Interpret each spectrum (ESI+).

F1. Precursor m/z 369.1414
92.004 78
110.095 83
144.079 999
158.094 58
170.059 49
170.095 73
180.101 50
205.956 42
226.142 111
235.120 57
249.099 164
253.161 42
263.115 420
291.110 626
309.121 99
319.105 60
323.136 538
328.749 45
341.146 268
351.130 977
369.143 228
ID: Mass differences fit H2O to 351.130, CO to 341.146, CH2O2 to 323.136. It comes off at 2.7 min.

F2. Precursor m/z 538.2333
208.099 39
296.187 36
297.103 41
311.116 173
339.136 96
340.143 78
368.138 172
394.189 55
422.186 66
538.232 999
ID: Tentative formulas, best first: C32H32N3O5+ (100% of fragment height). It comes off at 2.7 min.

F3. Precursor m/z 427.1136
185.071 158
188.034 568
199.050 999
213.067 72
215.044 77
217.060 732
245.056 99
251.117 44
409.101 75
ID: Tentative formulas, best first: C21H19N2O8+ (81% of fragment height). If C21H19N2O8+: fragment formulas: 409.101 C21H17N2O7+, 251.117 C16H15N2O+, 245.056 C12H9N2O4+, 217.060 C11H9N2O3+, 213.067 C12H9N2O2+, 199.050 C11H7N2O2+, 188.034 C10H6NO3+, 185.071 C11H9N2O+. It comes off at 2.8 min.

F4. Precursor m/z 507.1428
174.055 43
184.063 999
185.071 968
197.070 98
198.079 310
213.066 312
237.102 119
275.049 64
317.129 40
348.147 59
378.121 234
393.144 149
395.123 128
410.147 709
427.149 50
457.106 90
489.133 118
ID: Tentative formulas, best first: C23H27N2O9S+ (100% of fragment height). Mass differences fit H2O to 489.133. It comes off at 2.8 min.

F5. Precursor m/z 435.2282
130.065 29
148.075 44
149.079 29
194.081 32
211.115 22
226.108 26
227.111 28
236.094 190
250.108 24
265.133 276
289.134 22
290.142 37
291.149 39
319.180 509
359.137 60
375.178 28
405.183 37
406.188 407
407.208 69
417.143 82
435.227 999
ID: Tentative formulas, best first: C26H31N2O4+ (78% of fragment height). The first would be C26H30N2O4 as [M+H]+. If C26H31N2O4+: assigned ions: 405.183 C24H25N2O4+, 319.180 C21H23N2O+, 291.149 C19H19N2O+, 289.134 C19H17N2O+, 265.133 C17H17N2O+, 250.108 C13H16NO4+, 226.108 C11H16NO4+, 194.081 C10H12NO3+, 148.075 C9H10NO+, 130.065 C9H8N+. It comes off at 2.8 min.

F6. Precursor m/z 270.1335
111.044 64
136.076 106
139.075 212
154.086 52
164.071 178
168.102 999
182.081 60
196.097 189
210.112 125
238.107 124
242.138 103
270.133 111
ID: Likely formula C13H19NO5 ([M+H]+, ion C13H20NO5+). It comes off at 2.7 min.
Fragment ions: 111.044: C6H7O2+; 136.076: C8H10NO+; 139.075: C8H11O2+; 154.086: C8H12NO2+; 164.071: C9H10NO2+; 168.102: C9H14NO2+; 182.081: C9H12NO3+ (loss of C4H8O2); 196.097: C10H14NO3+ (loss of C3H6O2); 210.112: C11H16NO3+ (loss of C2H4O2); 238.107: C12H16NO4+ (loss of CH4O); 242.138: C12H20NO4+ (loss of CO); 270.133: precursor

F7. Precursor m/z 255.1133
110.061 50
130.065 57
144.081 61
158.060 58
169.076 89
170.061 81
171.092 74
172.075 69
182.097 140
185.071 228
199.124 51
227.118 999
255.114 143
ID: Likely formula C15H14N2O2 ([M+H]+, ion C15H15N2O2+). It comes off at 2.6 min.
Fragment ions: 110.061: C6H8NO+; 130.065: C9H8N+; 144.081: C10H10N+; 158.060: C10H8NO+ (loss of C5H7NO); 169.076: C11H9N2+ (loss of C4H6O2); 170.061: C11H8NO+ (loss of C4H7NO); 171.092: C11H11N2+ (loss of C4H4O2); 172.075: C11H10NO+ (loss of C4H5NO); 182.097: C13H12N+ (loss of C2H3NO2); 185.071: C11H9N2O+ (loss of C4H6O); 199.124: C13H15N2+ (loss of C2O2); 227.118: C14H15N2O+ (loss of CO); 255.114: precursor

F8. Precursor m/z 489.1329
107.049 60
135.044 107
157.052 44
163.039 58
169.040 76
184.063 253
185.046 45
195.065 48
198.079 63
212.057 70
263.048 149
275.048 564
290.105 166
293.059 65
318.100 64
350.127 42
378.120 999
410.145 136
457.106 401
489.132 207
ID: Tentative formulas, best first: C23H25N2O8S+ (100% of fragment height). Mass differences fit CH4O to 457.106. By mass alone: 107.049 C7H7O+. It comes off at 2.8 min.

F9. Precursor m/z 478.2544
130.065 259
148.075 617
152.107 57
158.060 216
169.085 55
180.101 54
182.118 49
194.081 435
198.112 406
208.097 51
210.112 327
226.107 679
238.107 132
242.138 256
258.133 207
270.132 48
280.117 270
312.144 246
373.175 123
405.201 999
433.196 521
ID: Ion formula probably C24H36N3O7+. It comes off at 2.8 min.
Fragment ions: 130.065: C9H8N+; 148.075: C9H10NO+; 152.107: C9H14NO+; 158.060: C10H8NO+; 169.085: C9H13O3+; 180.101: C10H14NO2+; 182.118: C10H16NO2+; 194.081: C10H12NO3+; 198.112: C10H16NO3+; 208.097: C11H14NO3+; 210.112: C11H16NO3+; 226.107: C11H16NO4+; 238.107: C12H16NO4+; 242.138: C12H20NO4+; 258.133: C12H20NO5+; 270.132: C13H20NO5+; 280.117: C14H18NO5+; 312.144: C15H22NO6+; 373.175: C20H25N2O5+; 405.201: C21H29N2O6+ (loss of C3H7NO); 433.196: C22H29N2O7+ (loss of C2H7N)

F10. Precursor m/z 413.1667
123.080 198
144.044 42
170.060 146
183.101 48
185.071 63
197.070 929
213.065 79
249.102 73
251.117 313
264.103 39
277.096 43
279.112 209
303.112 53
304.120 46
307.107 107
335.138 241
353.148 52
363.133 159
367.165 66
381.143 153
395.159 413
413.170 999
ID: Tentative formulas, best first: C20H24F3N2O4+ (82% of fragment height). The first would be C20H23F3N2O4 as [M+H]+. If C20H24F3N2O4+: main product ions: 395.159 C20H22F3N2O3+, 381.143 C19H20F3N2O3+, 363.133 C19H18F3N2O2+, 353.148 C18H20F3N2O2+, 335.138 C18H18F3N2O+, 307.107 C16H14F3N2O+, 303.112 C17H14F3N2+, 279.112 C17H15N2O2+, 277.096 C15H12F3N2+, 213.065 C12H9N2O2+, 197.070 C12H9N2O+, 185.071 C11H9N2O+, 183.101 C10H15O3+, 170.060 C11H8NO+, 144.044 C9H6NO+, 123.080 C8H11O+. It comes off at 2.7 min.

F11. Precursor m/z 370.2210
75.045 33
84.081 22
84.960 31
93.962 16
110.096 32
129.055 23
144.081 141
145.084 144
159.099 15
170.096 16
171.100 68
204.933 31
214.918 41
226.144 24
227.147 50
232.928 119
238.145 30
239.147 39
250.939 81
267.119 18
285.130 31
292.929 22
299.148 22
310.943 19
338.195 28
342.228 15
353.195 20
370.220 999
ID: Mass differences fit NH3 to 353.195, CH4O to 338.195. By mass alone: 170.096 C12H12N+, 144.081 C10H10N+, 129.055 C6H9O3+, 110.096 C7H12N+, 84.081 C5H10N+, 75.045 C3H7O2+. It comes off at 2.6 min.

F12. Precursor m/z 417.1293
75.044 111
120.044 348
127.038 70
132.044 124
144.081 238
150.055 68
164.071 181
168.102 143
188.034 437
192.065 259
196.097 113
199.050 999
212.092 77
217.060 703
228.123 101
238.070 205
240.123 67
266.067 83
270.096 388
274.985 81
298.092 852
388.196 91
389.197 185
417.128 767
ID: Tentative formulas, best first: C20H21N2O8+ (83% of fragment height). The first would be C20H20N2O8 as [M+H]+. If C20H21N2O8+: peaks explained: 298.092 C13H16NO7+, 266.067 C12H12NO6+, 238.070 C11H12NO5+, 217.060 C11H9N2O3+, 212.092 C10H14NO4+, 199.050 C11H7N2O2+, 196.097 C10H14NO3+, 192.065 C10H10NO3+, 188.034 C10H6NO3+, 168.102 C9H14NO2+, 164.071 C9H10NO2+, 150.055 C8H8NO2+, 144.081 C10H10N+, 132.044 C8H6NO+, 120.044 C7H6NO+, 75.044 C3H7O2+. It comes off at 2.7 min.

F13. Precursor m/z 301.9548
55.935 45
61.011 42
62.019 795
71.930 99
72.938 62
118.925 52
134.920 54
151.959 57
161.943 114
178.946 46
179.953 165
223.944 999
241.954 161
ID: Likely inorganic or metal-containing ion. It comes off at 2.7 min.

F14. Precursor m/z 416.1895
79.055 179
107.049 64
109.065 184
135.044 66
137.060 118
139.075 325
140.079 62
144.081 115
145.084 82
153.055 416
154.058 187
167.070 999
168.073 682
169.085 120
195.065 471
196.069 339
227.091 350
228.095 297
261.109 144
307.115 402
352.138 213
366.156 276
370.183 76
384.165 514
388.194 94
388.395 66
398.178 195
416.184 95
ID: Likely formula C22H26N2O6 ([M+H]+, ion C22H27N2O6+). The selected precursor is its M+1 isotope peak. It comes off at 2.8 min.

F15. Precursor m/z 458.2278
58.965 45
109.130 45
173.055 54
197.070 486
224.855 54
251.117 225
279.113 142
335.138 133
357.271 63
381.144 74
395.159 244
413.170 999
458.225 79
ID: Tentative formulas, best first: C24H32N3O6+ (81% of fragment height). Mass differences fit C2H7N to 413.170. By mass alone: 173.055 C6H9N2O4+. It comes off at 2.8 min.

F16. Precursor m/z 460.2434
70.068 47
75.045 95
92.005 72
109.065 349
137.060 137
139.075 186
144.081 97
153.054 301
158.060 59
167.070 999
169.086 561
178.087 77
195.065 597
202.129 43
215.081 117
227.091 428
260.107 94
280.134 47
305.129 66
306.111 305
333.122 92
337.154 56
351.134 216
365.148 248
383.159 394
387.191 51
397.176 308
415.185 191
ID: Ion formula probably C24H34N3O6+. It comes off at 2.8 min.
Fragment ions: 75.045: C3H7O2+; 109.065: C7H9O+; 137.060: C8H9O2+; 139.075: C8H11O2+; 144.081: C10H10N+; 153.054: C8H9O3+; 158.060: C10H8NO+; 167.070: C9H11O3+; 169.086: C9H13O3+; 178.087: C10H12NO2+; 195.065: C10H11O4+; 215.081: C12H11N2O2+; 227.091: C11H15O5+; 280.134: C18H18NO2+; 365.148: C21H21N2O4+ (loss of C3H13NO2); 383.159: C21H23N2O5+ (loss of C3H11NO); 387.191: C21H27N2O5+ (loss of C3H7NO); 397.176: C22H25N2O5+ (loss of C2H9NO); 415.185: C22H27N2O6+ (loss of C2H7N)

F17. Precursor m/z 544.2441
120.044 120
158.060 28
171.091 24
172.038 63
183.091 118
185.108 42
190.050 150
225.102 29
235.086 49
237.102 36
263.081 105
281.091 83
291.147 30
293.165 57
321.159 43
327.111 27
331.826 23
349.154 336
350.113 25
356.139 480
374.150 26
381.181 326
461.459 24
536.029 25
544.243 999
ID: Ion formula probably C31H34N3O6+. It comes off at 2.7 min.
Fragment ions: 120.044: C7H6NO+; 158.060: C10H8NO+; 171.091: C11H11N2+; 172.038: C10H6NO2+; 183.091: C12H11N2+; 185.108: C12H13N2+; 190.050: C10H8NO3+; 225.102: C14H13N2O+; 235.086: C15H11N2O+; 237.102: C15H13N2O+; 263.081: C16H11N2O2+; 281.091: C16H13N2O3+; 293.165: C19H21N2O+; 321.159: C20H21N2O2+; 327.111: C21H15N2O2+; 349.154: C21H21N2O3+; 350.113: C19H16N3O4+; 356.139: C22H18N3O2+; 374.150: C22H20N3O3+; 381.181: C22H25N2O4+; 544.243: precursor

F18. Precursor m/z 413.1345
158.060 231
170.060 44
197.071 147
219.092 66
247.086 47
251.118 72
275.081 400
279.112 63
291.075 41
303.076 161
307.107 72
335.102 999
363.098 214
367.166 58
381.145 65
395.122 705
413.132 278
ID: Likely formula C21H20N2O7 ([M+H]+, ion C21H21N2O7+). It comes off at 2.8 min.
Fragment ions: 158.060: C10H8NO+; 170.060: C11H8NO+; 197.071: C12H9N2O+; 219.092: C15H11N2+; 247.086: C16H11N2O+; 251.118: C16H15N2O+; 275.081: C17H11N2O2+; 279.112: C17H15N2O2+; 291.075: C17H11N2O3+; 303.076: C18H11N2O3+; 307.107: C18H15N2O3+; 335.102: C19H15N2O4+ (loss of C2H6O3); 363.098: C20H15N2O5+ (loss of CH6O2); 395.122: C21H19N2O6+ (loss of H2O); 413.132: precursor

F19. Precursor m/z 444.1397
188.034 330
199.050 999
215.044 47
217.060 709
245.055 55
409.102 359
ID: Tentative formulas, best first: C21H22N3O8+ (92% of fragment height). The first would be C21H21N3O8 as [M+H]+. If C21H22N3O8+: fragments: 409.102 C21H17N2O7+, 245.055 C12H9N2O4+, 217.060 C11H9N2O3+, 215.044 C11H7N2O3+, 199.050 C11H7N2O2+, 188.034 C10H6NO3+. Mass differences fit H2O + NH3 to 409.102. It comes off at 2.8 min.

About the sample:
MS platform: LTQ Orbitrap
Run type: standard
Material: pure plant-isolated natural compound
Method: positive mode, LTQ Orbitrap
Data set: MSMS-Chooser-[PF017811-01]
Repository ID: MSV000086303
